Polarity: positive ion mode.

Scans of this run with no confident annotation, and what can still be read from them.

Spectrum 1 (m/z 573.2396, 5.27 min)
573.239;196 (C33H34FN2O6+ precursor)|427.181;160|324.139;148|308.145;215 (C20H19FNO+)|307.144;294 (C19H19N2O2+)|306.128;122 (C23H16N+)|304.113;136|296.143;339 (C22H18N+)|294.128;172|293.121;254|278.135;114 (C19H17FN+)|266.098;110|240.081;105 (C18H10N+)|231.112;172 (C13H15N2O2+)|213.071;382 (C14H10FO+)|185.077;999|141.055;186 (C7H9O3+)|137.040;100 (C8H6FO+)|123.025;411 (C7H4FO+)|109.045;610 (C7H6F+)|107.049;120 (C7H7O+)|106.065;399 (C7H8N+)|105.034;203 (C7H5O+)|101.060;103 (C5H9O2+)|89.060;103|83.049;331 (C5H7O+)|82.065;196 (C5H8N+)|79.054;381 (C6H7+)
ID: Tentative composition C33H34FN2O6+. The call may need more than this one scan.

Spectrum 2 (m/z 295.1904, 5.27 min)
295.190;93 (C17H27O4+ precursor)|279.232;66|278.183;76|277.216;83|277.180;294 (C17H25O3+ loss of H2O)|249.185;63 (C16H25O2+ loss of CH2O2)|231.174;64 (C16H23O+ loss of CH2O2 + H2O)|203.180;91 (C15H23+ loss of C2H4O4)|158.964;321|149.133;64 (C11H17+)|147.117;67 (C11H15+)|138.063;66|137.060;779 (C8H9O2+)|135.117;78 (C10H15+)|123.117;67 (C9H15+)|111.117;54 (C8H15+)|111.044;123 (C6H7O2+)|109.101;98 (C8H13+)|97.101;61 (C7H13+)|95.086;169 (C7H11+)|90.977;999|85.101;74 (C6H13+)|83.086;71 (C6H11+)|81.070;139 (C6H9+)|80.948;58|69.070;111 (C5H9+)|67.055;76 (C5H7+)|57.070;67 (C4H9+)
ID: Ion formula C17H27O4+; adduct and structure open.

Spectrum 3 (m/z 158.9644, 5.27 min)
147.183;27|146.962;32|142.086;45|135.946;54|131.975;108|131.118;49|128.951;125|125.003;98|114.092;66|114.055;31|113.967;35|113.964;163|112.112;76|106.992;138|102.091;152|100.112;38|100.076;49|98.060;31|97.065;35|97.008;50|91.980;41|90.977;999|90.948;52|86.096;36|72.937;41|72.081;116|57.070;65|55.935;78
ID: Likely inorganic or metal-containing ion. A better scan would help confirm this.

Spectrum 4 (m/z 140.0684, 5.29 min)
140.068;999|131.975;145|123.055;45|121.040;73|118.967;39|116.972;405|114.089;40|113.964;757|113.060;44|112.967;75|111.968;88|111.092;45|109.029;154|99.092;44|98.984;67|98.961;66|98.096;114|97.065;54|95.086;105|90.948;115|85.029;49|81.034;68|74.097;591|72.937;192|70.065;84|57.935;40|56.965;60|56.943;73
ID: Low-mass fragments fit 70.065 C4H8N+. Formula: undetermined. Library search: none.

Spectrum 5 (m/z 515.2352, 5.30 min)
397.132;117 (C25H19NO4+•)|395.185;278|394.181;999|380.129;209|378.187;318|377.175;113|376.171;364|363.122;129|362.119;539 (C22H17FNO3+)|350.192;177|348.176;176|336.139;104|334.124;99|332.145;124|318.129;102|318.093;115 (C20H13FNO2+)|294.129;236|280.122;93|280.077;94|279.118;558|278.106;140|277.102;710|252.127;221|251.123;973 (C18H16F+)|249.108;296 (C18H14F+)|176.107;185 (C11H14NO+)|120.045;118 (C7H6NO+)|100.076;473 (C5H10NO+)
ID: Ion C31H32FN2O4+, likely [M+H]+ of C31H31FN2O4; structure open. A better scan would help confirm this.
Ranked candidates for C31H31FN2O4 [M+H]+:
- 12% CC(C)c1c(C(=O)Nc2ccc(O)cc2)c(-c2ccccc2)c(-c2ccc(F)cc2)n1CCCCC(=O)O (in silico)
- 88% none of these

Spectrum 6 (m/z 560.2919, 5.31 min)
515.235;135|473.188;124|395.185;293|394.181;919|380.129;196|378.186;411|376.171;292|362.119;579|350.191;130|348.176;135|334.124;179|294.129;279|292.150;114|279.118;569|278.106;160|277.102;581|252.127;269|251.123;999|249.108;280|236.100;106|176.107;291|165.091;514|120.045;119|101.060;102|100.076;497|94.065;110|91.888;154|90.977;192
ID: Losses from the precursor: C2H7N to 515.235. Low-mass fragments fit 165.091 C10H13O2+, 101.060 C5H9O2+, 100.076 C5H10NO+, 94.065 C6H8N+. Formula: undetermined. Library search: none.

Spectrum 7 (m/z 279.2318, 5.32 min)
279.232;298 (C18H31O2+ precursor)|239.118;110|225.102;146|219.057;104|215.180;73 (C16H23+ loss of C2H8O2)|165.164;86 (C12H21+)|151.149;71 (C11H19+)|149.023;461|147.117;112 (C11H15+)|137.133;158 (C10H17+)|123.117;293 (C9H15+)|123.081;173 (C8H11O+)|121.101;152 (C9H13+)|109.101;901 (C8H13+)|107.086;81 (C8H11+)|95.086;953 (C7H11+)|91.888;86|90.977;209|83.086;161 (C6H11+)|82.945;73|81.070;999 (C6H9+)|80.948;426|79.054;71 (C6H7+)|69.070;108 (C5H9+)|67.055;788 (C5H7+)|64.978;155|57.070;126 (C4H9+)|55.055;97 (C4H7+)
ID: Tentatively the lipid FA 18:2;O (C18H32O3, [M+H-H2O]+).

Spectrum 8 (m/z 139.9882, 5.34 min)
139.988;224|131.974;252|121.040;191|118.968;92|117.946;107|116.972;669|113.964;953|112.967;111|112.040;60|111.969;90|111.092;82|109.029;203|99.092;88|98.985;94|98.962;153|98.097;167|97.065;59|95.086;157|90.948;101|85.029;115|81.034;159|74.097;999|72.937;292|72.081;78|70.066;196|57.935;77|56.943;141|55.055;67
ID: Likely inorganic or metal-containing ion. A better scan would help confirm this.
